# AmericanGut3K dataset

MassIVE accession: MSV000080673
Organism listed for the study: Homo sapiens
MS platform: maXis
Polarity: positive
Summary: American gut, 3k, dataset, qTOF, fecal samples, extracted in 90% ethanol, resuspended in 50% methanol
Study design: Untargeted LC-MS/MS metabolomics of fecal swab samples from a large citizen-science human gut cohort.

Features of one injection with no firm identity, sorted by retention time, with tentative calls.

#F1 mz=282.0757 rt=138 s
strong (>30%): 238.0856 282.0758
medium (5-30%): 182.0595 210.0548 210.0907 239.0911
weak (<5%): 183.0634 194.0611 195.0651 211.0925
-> Ion C16H12NO4+, likely [M+H]+ of C16H11NO4; structure open. (p = 0.78).
Annotated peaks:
  282.0758 precursor
  238.0856 C15H12NO2+ (CO2 lost)
  210.0907 C14H12NO+ (C2O3 lost)
  210.0548 C13H8NO2+ (C3H4O2 lost)
  182.0595 C12H8NO+ (C4H4O3 lost)

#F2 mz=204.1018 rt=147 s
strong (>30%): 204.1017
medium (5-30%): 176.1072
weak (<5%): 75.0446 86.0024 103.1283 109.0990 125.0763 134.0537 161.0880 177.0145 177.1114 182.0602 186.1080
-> Ion C12H14NO2+, likely [M+H]+ of C12H13NO2; structure open. (p = 0.77).
Chance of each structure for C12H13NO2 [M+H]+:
  0.28 5-hydroxy-1,2,6-trimethylindole-3-carbaldehyde, Cc1cc2c(cc1O)c(C=O)c(C)n2C
  0.07 5-hydroxy-1,2,7-trimethylindole-3-carbaldehyde, Cc1cc(O)cc2c(C=O)c(C)n(C)c12
  0.05 7-hydroxy-1,2,4-trimethylindole-3-carbaldehyde, Cc1ccc(O)c2c1c(C=O)c(C)n2C
  0.60 none of these
Annotated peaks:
  204.1017 precursor
  176.1072 C11H14NO+ (CO lost)
  75.0446 C3H7O2+ (C9H7N lost)

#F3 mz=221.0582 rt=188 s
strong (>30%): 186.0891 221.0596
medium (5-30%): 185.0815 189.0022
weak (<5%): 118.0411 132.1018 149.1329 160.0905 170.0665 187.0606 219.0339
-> Ion C10H10ClN4+, likely [M+H]+ of C10H9ClN4; structure open. (p = 0.75).
Annotated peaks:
  221.0596 precursor
  186.0891 C10H10N4+•
  185.0815 C10H9N4+ (HCl lost)

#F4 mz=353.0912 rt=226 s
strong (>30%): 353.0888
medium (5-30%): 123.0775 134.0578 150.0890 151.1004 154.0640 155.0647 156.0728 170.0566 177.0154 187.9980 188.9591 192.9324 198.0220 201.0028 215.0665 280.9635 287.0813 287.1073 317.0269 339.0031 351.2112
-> Ion formula probably C14H17N4O5S+.

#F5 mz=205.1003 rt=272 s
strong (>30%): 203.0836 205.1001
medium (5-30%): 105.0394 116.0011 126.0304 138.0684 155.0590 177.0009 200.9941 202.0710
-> Ion formula probably C16H13+. A better scan would help confirm this.

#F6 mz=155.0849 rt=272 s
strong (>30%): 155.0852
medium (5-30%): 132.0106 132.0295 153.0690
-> Ion formula probably C12H11+.

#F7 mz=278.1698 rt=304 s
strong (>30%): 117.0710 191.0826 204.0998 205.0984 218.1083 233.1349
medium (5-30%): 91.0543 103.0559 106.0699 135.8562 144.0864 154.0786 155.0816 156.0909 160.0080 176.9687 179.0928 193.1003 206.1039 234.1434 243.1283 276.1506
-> Low-mass fragments fit 91.0543 C7H7+.
